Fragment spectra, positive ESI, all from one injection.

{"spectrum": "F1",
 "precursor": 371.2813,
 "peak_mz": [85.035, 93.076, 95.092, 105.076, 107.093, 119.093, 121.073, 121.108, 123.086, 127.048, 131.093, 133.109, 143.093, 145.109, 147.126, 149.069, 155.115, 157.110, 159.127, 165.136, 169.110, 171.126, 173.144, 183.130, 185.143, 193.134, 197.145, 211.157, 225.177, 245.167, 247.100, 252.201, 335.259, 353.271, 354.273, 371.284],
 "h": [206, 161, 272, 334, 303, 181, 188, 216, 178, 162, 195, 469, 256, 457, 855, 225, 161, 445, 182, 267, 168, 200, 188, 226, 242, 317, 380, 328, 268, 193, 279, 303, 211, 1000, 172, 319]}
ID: Precursor loses H2O to 353.271, 2 H2O to 335.259. Elutes at 4.2 min.

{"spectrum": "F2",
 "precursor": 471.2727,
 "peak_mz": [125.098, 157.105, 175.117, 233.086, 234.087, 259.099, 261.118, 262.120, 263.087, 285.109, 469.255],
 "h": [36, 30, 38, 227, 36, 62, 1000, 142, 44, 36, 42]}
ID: Ion formula probably C26H40NaO6+. Another ion of the same compound would help confirm this. Much of the strong signal is not assigned to this ion. Elutes at 4.9 min.

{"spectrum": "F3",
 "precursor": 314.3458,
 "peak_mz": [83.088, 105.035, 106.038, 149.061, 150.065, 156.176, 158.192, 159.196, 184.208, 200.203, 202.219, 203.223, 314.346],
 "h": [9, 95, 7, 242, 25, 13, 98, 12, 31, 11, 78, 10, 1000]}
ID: By mass alone: 158.192 C10H24N+, 156.176 C10H22N+. Elutes at 5.3 min.

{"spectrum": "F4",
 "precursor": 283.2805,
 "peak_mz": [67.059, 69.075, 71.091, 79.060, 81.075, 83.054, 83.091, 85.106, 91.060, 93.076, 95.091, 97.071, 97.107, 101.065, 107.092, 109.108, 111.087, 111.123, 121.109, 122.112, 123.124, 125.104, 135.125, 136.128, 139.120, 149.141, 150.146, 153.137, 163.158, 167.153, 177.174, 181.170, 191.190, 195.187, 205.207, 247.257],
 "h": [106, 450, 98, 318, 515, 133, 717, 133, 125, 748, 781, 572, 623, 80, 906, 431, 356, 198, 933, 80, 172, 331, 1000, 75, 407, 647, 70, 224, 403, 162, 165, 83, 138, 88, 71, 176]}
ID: Precursor loses 2 H2O to 247.257. Elutes at 7.2 min.

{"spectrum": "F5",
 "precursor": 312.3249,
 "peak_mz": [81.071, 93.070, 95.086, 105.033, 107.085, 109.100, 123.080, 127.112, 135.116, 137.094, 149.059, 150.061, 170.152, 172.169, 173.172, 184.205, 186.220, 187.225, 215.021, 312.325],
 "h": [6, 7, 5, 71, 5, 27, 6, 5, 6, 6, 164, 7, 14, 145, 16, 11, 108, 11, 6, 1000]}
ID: Ion formula probably C20H42NO+. The call may need more than this one scan. Estimated probability 0.64. Elutes at 5.7 min.
Peaks: 109.100 C8H13+ | 172.169 C10H22NO+ | 184.205 C12H26N+ | 186.220 C12H28N+ | 312.325 precursor
Chance of each structure for C20H41NO [M+H]+: Icosanamide, CCCCCCCCCCCCCCCCCCCC(N)=O: 7% | N-ethyloctadecanamide, CCCCCCCCCCCCCCCCCC(=O)NCC: 3% | 3,7,11,15-tetramethylhexadecanamide, CC(C)CCCC(C)CCCC(C)CCCC(C)CC(N)=O: 3% | none of these: 87%

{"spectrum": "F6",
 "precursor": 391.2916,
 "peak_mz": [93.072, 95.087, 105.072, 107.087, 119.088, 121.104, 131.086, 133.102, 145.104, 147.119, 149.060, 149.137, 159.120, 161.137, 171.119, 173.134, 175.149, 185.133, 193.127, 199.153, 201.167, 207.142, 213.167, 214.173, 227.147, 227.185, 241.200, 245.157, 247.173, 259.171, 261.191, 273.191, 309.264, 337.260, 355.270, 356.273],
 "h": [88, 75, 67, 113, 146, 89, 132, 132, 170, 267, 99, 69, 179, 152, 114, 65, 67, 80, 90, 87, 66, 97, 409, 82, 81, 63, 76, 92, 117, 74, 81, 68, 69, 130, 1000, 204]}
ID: Precursor loses 2 H2O to 355.270, 3 H2O to 337.260. By mass alone: 107.087 C8H11+, 95.087 C7H11+, 93.072 C7H9+. Elutes at 5.2 min.

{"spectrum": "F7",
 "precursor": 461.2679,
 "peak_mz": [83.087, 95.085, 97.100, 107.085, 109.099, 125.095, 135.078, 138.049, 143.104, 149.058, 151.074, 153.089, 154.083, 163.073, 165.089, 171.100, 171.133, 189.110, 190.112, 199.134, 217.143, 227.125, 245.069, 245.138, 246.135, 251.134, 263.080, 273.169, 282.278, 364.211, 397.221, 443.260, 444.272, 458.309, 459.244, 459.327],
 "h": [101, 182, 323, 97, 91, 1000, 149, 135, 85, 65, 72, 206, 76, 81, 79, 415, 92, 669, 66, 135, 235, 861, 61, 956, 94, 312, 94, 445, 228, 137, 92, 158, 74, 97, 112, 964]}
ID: Ion C23H38N2NaO6+, likely [M+Na]+ of C23H38N2O6; structure open. This scan alone may not settle the call. Estimated probability 0.76. Elutes at 5.8 min.
Peaks: 83.087 C6H11+ | 97.100 C7H13+ | 154.083 C6H13NNaO2+ | 189.110 C9H17O4+ | 199.134 C11H19O3+ | 217.143 C11H21O4+ | 246.135 C11H20NO5+ | 282.278 C18H36NO+

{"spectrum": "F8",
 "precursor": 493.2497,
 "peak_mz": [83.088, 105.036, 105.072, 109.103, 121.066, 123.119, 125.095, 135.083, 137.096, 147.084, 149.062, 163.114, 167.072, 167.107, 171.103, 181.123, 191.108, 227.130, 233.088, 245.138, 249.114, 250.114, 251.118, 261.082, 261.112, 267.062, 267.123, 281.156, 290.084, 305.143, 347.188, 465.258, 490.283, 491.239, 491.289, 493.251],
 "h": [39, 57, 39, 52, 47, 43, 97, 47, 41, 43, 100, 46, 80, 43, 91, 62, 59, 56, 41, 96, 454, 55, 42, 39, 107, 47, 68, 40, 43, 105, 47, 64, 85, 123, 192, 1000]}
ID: Precursor loses CO to 465.258, C6H10O4 to 347.188. By mass alone: 109.103 C8H13+. Elutes at 5.3 min.

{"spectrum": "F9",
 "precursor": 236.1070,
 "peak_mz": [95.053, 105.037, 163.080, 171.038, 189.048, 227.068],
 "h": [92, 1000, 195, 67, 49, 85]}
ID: Candidate ion formulas, none certain: C8H18N3O3S+, score 0.09. Elutes at 4.9 min.

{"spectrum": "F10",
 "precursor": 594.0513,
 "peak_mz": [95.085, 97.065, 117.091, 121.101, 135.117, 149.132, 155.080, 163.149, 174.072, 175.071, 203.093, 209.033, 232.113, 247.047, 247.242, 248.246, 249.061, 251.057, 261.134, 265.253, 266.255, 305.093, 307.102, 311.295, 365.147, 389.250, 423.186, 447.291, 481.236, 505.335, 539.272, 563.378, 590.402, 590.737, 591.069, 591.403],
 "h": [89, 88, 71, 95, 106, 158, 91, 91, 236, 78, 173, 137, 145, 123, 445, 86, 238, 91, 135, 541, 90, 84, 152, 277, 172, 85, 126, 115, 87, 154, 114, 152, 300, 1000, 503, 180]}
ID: Unknown. Elutes at 10.3 min.

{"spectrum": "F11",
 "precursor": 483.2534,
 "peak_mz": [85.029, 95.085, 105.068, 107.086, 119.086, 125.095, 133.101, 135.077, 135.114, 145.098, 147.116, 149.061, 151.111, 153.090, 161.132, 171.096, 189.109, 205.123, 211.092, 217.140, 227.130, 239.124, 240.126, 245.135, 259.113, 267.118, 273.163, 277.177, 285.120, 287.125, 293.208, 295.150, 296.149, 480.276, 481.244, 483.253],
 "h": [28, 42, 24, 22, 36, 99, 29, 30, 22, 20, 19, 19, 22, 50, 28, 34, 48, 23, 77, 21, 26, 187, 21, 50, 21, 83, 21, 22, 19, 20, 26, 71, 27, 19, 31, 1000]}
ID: Ion C23H40NaO9+, likely [M+Na]+ of C23H40O9; structure open. This scan alone may not settle the call. Estimated probability 0.88. Elutes at 5.8 min.
Peaks: 85.029 C4H5O2+ | 107.086 C8H11+ | 119.086 C9H11+ | 135.077 C7H12NaO+ | 149.061 C9H9O2+ | 227.130 C12H19O4+ | 239.124 C11H20NaO4+ | 267.118 C12H20NaO5+ | 277.177 C15H26NaO3+ | 285.120 C10H21O9+ | 293.208 C16H30NaO3+ | 295.150 C14H24NaO5+ | 483.253 precursor

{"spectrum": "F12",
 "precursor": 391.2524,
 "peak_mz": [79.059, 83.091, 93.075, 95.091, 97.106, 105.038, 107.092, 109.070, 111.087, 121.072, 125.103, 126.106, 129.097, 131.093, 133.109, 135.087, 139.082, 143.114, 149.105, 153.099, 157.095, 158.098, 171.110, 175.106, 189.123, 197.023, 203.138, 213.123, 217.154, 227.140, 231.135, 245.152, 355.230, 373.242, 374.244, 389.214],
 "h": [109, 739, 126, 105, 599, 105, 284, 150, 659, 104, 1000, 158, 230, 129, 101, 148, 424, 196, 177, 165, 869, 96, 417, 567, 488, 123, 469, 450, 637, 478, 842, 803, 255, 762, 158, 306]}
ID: Precursor loses H2O to 373.242, 2 H2O to 355.230. Elutes at 4.4 min.

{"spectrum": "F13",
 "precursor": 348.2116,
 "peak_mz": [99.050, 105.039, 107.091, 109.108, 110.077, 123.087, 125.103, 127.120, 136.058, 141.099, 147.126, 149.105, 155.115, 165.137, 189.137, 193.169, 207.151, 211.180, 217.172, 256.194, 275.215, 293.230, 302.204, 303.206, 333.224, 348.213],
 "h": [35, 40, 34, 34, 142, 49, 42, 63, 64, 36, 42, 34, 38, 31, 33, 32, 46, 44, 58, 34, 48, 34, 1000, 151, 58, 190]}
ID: Precursor loses CH2O2 to 302.204. Candidate ion formulas, none certain: C15H30N3O6+, score 0.18. Elutes at 4.3 min.

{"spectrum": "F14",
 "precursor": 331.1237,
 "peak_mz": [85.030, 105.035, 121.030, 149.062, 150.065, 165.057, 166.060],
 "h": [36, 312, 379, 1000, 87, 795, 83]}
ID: Candidate ion formulas, none certain: C16H19N4O2S+, score 0.45. Elutes at 5.3 min.

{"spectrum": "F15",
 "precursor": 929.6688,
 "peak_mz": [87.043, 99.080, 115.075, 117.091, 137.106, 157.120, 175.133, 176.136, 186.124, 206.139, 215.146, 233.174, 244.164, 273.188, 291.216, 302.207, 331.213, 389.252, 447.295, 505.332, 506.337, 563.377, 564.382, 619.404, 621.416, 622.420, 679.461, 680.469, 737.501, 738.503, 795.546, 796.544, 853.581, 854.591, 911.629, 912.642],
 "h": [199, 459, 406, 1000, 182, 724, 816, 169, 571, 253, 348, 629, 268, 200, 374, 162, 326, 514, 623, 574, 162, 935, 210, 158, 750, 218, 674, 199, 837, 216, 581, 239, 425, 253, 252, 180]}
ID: Precursor loses NH3 to 912.642. By mass alone: 87.043 C4H7O2+. Elutes at 10.8 min.

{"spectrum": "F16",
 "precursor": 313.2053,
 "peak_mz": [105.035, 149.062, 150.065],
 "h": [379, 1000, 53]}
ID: Candidate ion formulas, none certain: C15H29N4OS+, score 0.14; C16H30N2O2P+, score 0.11. Elutes at 5.3 min.

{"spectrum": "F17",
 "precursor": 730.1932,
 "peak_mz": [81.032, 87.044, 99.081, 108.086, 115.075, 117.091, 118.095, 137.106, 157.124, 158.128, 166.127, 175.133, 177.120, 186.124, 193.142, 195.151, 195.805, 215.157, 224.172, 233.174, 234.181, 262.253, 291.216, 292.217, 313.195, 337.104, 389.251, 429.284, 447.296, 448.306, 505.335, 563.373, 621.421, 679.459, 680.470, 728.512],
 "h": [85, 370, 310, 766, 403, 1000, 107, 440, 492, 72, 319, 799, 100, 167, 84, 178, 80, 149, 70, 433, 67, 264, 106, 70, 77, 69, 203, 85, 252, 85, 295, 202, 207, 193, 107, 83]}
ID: By mass alone: 87.044 C4H7O2+. Elutes at 10.2 min.

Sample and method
Organism or sample type: Homo sapiens
Instrument: maXis
Preparation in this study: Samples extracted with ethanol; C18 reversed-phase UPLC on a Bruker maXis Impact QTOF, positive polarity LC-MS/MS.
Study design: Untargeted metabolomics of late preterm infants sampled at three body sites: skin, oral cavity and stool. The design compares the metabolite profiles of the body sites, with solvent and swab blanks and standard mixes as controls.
Clinical group: healthy late preterm infant
Method: C18 RP-UPLC maXis Impact positive mode
Material: feces
Keywords: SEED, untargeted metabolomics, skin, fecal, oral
